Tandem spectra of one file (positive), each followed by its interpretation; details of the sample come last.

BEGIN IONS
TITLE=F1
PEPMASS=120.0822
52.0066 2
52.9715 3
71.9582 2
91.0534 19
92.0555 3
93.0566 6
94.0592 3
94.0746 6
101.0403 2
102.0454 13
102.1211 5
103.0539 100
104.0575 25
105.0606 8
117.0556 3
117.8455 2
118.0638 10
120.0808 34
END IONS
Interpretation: Fragments with one fitting formula: 103.0539 C8H7+. Formula: undetermined. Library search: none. Elutes at 33 s.

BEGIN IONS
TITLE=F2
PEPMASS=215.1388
98.0566 11
104.1255 9
113.9637 7
114.0528 8
116.0703 100 C5H10NO2+
120.0850 8
126.0561 7
130.0485 7 C5H8NO3+
130.0653 8 C9H8N+
139.0743 8 C8H11O2+
142.0104 8
163.0638 8
165.1288 9
167.1250 16
168.1113 10
170.0793 16
170.1498 10
171.9986 9
END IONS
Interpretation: Ion C10H19N2O3+, likely [M+H]+ of C10H18N2O3; structure open. Elutes at 33 s.

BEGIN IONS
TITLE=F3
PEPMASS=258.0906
92.0506 19
93.0516 9
100.0758 15 C5H10NO+
102.0550 7 C4H8NO2+
103.0862 20 C4H11N2O+
108.0438 83 C6H6NO+
109.0473 8
126.0559 7
129.0645 11 C5H9N2O2+
132.1010 8 C6H14NO2+
143.1178 7 C7H15N2O+
150.0943 7
156.0106 100 C6H6NO2S+
157.0120 8
158.0063 8
175.1181 13
197.1275 23
242.1496 10
END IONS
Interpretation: Ion C10H16N3O3S+, likely [M+H]+ of C10H15N3O3S; structure open. Class: Benzene and substituted derivatives. Elutes at 36 s.

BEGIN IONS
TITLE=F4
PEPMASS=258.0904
92.0490 17 C6H6N+
100.0761 8 C5H10NO+
103.0868 15 C4H11N2O+
108.0440 82 C6H6NO+
109.0466 11
121.0642 8 C8H9O+
123.0434 8 C7H7O2+
128.1077 7 C7H14NO+
129.0642 10
132.0993 14
143.1184 6 C7H15N2O+
147.0921 6 C9H11N2+
156.0109 100 C6H6NO2S+
157.0133 8
167.0834 6
175.1192 9
196.1434 6
197.1280 19
END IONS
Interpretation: Ion C10H16N3O3S+, likely [M+H]+ of C10H15N3O3S; structure open. Class: Benzene and substituted derivatives. Elutes at 37 s.

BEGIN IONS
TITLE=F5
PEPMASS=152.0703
61.0640 5
63.0857 6
92.0486 12 C6H6N+
93.0352 18
93.0590 8
94.0613 6
108.0432 10 C6H6NO+
108.0810 6 C7H10N+
109.0508 26 C6H7NO+•
110.0594 100 C6H8NO+
111.0644 10
122.0271 5
124.0555 7
130.0626 9
134.0778 7
136.0413 10
140.0394 6
152.0690 12 C8H10NO2+ (precursor)
END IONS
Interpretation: Ion C8H10NO2+, likely [M+H]+ of C8H9NO2; structure open. A better scan would help confirm this. Elutes at 41 s.

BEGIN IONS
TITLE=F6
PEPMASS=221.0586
103.0554 22
107.0574 27
108.0673 78 C6H8N2+•
120.0800 100 C8H10N+
134.0651 11
137.1067 17
147.0910 13
158.1005 11
159.0667 29 C8H7N4+
160.1100 11
168.0526 10
175.0802 13
185.0801 80
186.0898 63 C10H10N4+•
187.0610 11
187.0925 12
204.0883 23
221.0584 30 C10H10ClN4+ (precursor)
END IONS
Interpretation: Ion C10H10ClN4+, likely [M+H]+ of C10H9ClN4; structure open. Elutes at 42 s.

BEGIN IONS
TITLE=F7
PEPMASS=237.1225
108.0447 21 C6H6NO+
117.0565 27 C8H7N+•
118.0657 16 C8H8N+
130.0658 25 C9H8N+
131.0875 24
133.0869 23
143.0723 19 C10H9N+•
144.0801 23 C10H10N+
146.0602 20 C9H8NO+
146.0958 100 C10H12N+
147.1019 27
148.1112 22 C10H14N+
149.1069 19 C9H13N2+
163.0883 28
171.0897 17
175.1224 25 C11H15N2+
192.0653 24 C10H10NO3+
192.1013 41 C11H14NO2+
END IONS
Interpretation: Best ion formula, uncertain: C12H17N2O3+. Elutes at 47 s.

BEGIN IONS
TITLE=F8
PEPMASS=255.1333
108.0425 8
120.0803 17 C8H10N+
132.0808 13 C9H10N+
133.0874 17 C9H11N+•
134.0953 14 C9H12N+
143.0712 14
146.0957 8 C10H12N+
148.0759 8 C9H10NO+
148.1118 100 C10H14N+
149.1155 14
150.0917 8 C9H12NO+
158.0945 12
163.1223 16 C10H15N2+
175.1226 28 C11H15N2+
176.1054 12 C11H14NO+
176.1266 6
192.1044 7
195.1124 6 C10H15N2O2+
END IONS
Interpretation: Ion C12H19N2O4+, likely [M+H]+ of C12H18N2O4; structure open. Elutes at 52 s.
Possible structures for C12H18N2O4 [M+H]+ (probability): pyrraline, NC(CCCCn1c(C=O)ccc1CO)C(=O)O, p=30%; something else, p=70%

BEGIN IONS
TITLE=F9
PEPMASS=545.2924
110.0719 14
138.0564 14
168.0720 14
173.1263 100
174.1321 14
175.1202 21
198.0906 14 C13H12NO+
201.1237 60 C9H17N2O3+
202.1245 15
203.1010 76 C8H15N2O4+
204.1051 14
248.0931 13 C14H10N5+
266.1537 13 C18H20NO+
272.1588 54 C12H22N3O4+
274.1375 19
297.1465 21
302.1427 16 C10H24NO9+
343.1925 32 C10H27N6O7+
END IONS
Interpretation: Ion C23H41N6O9+, likely [M+H]+ of C23H40N6O9; structure open. Class: Polypeptides. A better scan would help confirm this. Elutes at 52 s.
Possible structures for C23H40N6O9 [M+H]+ (probability): CC(NC(=O)C(NC(=O)C(N)C(C)O)C(C)C)C(=O)NC(C)C(=O)N1CCCC1C(=O)NC(CO)C(=O)O, p=33%; something else, p=67%

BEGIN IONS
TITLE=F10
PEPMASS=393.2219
120.0762 17
150.0919 33 C9H12NO+
164.1071 22 C10H14NO+
168.0708 17
182.1159 21 C10H16NO2+
188.0681 80
194.0769 18
198.1102 28
212.1271 36 C11H18NO3+
216.1238 72 C10H18NO4+
217.1281 20
229.1519 18
230.1399 55 C14H18N2O+•
231.1352 20
309.1795 100 C16H25N2O4+
312.1653 19 C12H26NO8+
329.1772 21
357.1972 19
END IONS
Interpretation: Ion C17H33N2O8+, likely [M+H]+ of C17H32N2O8; structure open. Class: Carboxylic acids and derivatives. A better scan would help confirm this. Elutes at 54 s.

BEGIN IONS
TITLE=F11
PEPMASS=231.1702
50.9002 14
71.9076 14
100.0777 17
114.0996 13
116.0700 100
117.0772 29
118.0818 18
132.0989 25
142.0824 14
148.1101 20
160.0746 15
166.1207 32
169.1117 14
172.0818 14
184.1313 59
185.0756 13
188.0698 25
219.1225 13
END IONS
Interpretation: Best ion formula, uncertain: C11H23N2O3+. A better scan would help confirm this. Much of the strong signal is not assigned to this ion. Elutes at 55 s.

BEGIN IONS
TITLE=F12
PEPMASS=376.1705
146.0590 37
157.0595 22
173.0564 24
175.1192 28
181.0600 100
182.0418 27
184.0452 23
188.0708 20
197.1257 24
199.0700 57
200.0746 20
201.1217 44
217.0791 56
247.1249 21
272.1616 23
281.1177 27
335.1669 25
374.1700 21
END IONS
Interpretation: Formula: undetermined. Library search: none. Elutes at 56 s.

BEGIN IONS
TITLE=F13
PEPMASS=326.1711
116.0705 15 C5H10NO2+
120.0536 9
120.0816 34
121.0890 11 C8H11N+•
132.0813 11 C9H10N+
136.0729 11
161.1071 100 C10H13N2+
162.1122 9
166.0601 16 C7H8N3O2+
176.1042 9
177.1281 10 C12H17O+
189.1004 10 C11H13N2O+
207.1118 13 C11H15N2O2+
221.0362 10
229.1522 12
272.1367 9 C15H18N3O2+
308.1616 33 C15H22N3O4+
309.1632 10
END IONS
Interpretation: Best ion formula, uncertain: C15H24N3O5+. Elutes at 58 s.

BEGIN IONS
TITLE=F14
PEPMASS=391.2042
102.0568 25
128.0710 29 C6H10NO2+
129.0626 23
146.0576 27
150.0898 31 C9H12NO+
167.0798 43 C8H11N2O2+
168.0661 23 C8H10NO3+
170.0656 29 C4H12NO6+
187.0850 26 C11H11N2O+
188.0699 60 C11H10NO2+
197.1281 24 C10H17N2O2+
212.1251 45
213.0863 44 C9H13N2O4+
230.1376 100 C11H20NO4+
231.0958 32 C9H15N2O5+
243.1350 23
307.1650 73 C16H23N2O4+
311.1675 27 C13H27O8+
END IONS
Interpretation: Ion C17H31N2O8+, likely [M+H]+ of C17H30N2O8; structure open. A better scan would help confirm this. Elutes at 68 s.
Possible structures for C17H30N2O8 [M+H]+ (probability): CC(C)CC(NCC(=O)C(O)C(O)C(O)CO)C(=O)N1CCCC1C(=O)O (in silico), p=9%; CCC(C)C(NCC(=O)C(O)C(O)C(O)CO)C(=O)N1CCCC1C(=O)O (in silico), p=3%; something else, p=88%

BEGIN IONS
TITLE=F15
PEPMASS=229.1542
59.9615 6
93.0613 6
110.0593 9 C6H8NO+
110.0739 8
116.0696 100 C5H10NO2+
117.0752 15
128.0051 7
131.9778 6
140.0841 11
146.0634 6
148.1052 7
159.0329 6
162.0728 6
167.9711 7
168.0844 6
179.0068 6
182.0845 6
185.1615 7
END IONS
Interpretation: Best ion formula, uncertain: C11H21N2O3+. Elutes at 69 s.

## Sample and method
The study covers: Homo sapiens, Rattus norvegicus
MS platform: maXis
Preparation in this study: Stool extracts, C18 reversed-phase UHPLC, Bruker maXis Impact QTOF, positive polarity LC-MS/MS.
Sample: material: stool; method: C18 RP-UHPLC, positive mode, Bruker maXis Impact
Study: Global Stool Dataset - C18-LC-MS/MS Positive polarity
Tags: Stool
MassIVE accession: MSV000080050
